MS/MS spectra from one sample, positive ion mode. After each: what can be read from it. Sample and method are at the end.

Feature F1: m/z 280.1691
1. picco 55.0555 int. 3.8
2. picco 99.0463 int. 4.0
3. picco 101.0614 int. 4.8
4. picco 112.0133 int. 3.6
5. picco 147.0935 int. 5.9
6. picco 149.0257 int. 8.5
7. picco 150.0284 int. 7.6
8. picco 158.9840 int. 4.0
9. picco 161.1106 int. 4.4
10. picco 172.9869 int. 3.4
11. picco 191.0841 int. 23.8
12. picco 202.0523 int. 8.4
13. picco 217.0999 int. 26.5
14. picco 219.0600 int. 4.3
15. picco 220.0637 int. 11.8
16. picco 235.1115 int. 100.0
Precursor loses C2H7N to 235.1115. Tentative formulas, best first: C19H22NO+ (36% of fragment height). The first would be C19H21NO as [M+H]+. Under C19H22NO+: peaks explained: 235.1115 C17H15O+, 217.0999 C17H13+. Eluted at 4.3 min.

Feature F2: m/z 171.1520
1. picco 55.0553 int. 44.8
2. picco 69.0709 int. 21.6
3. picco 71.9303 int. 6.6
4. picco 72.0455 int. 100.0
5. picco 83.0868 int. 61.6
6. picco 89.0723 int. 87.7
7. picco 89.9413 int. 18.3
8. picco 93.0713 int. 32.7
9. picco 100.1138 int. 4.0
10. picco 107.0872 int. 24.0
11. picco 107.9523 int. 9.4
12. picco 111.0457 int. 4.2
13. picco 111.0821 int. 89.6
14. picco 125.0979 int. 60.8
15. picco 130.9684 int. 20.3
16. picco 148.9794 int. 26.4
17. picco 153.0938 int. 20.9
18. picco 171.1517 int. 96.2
Low-mass fragments fit 69.0709 C5H9+, 55.0553 C4H7+. Eluted at 4.4 min.

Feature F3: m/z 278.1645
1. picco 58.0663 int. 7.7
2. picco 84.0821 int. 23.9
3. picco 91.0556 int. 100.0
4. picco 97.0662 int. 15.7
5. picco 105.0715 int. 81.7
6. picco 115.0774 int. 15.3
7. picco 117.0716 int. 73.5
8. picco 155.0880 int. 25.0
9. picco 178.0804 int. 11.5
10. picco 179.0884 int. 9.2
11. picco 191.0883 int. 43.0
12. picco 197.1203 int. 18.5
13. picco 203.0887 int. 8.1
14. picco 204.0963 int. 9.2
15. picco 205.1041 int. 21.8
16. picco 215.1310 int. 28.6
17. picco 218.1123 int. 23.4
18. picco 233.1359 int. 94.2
No confident match or formula. Eluted at 4.4 min.

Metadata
Species: Mus musculus
Instrument: Q Exactive
Study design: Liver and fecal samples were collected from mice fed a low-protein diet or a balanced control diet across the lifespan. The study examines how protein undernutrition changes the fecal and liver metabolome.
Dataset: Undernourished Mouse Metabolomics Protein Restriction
